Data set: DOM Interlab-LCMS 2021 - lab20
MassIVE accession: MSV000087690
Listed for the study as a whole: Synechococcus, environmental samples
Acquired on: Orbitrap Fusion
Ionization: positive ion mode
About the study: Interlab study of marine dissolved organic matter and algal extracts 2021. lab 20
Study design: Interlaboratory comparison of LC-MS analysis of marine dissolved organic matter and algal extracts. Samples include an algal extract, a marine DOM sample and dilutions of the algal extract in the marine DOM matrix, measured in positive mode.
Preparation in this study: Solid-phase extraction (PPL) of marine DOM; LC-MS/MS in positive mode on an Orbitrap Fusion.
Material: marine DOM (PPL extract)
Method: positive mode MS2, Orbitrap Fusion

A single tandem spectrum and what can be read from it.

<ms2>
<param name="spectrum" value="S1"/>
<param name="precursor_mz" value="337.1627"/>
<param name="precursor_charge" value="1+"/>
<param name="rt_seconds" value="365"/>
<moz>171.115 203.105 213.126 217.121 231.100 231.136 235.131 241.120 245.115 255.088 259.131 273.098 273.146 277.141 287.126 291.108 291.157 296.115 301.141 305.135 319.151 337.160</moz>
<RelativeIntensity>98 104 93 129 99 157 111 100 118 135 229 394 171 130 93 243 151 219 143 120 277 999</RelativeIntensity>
<ann>"C13H15+" "C13H15O2+" "C15H17O+" "C14H17O2+" "C14H15O3+" "C15H19O2+" "C14H19O3+" "C16H17O2+ (C2H8O4 lost)" "C15H17O3+ (C3H8O3 lost)" "" "C16H19O3+ (C2H6O3 lost)" "" "C17H21O3+ (CH2O2 + H2O lost)" "C16H21O4+ (C2H4O2 lost)" "C17H19O4+ (CH6O2 lost)" "" "C17H23O4+ (CH2O2 lost)" "" "C18H21O4+ (2 H2O lost)" "C17H21O5+ (CH4O lost)" "C18H23O5+ (H2O lost)" "C18H25O6+ precursor"</ann>
</ms2>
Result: Composition C18H25O6+; not identified further. This ion alone may not settle the call.
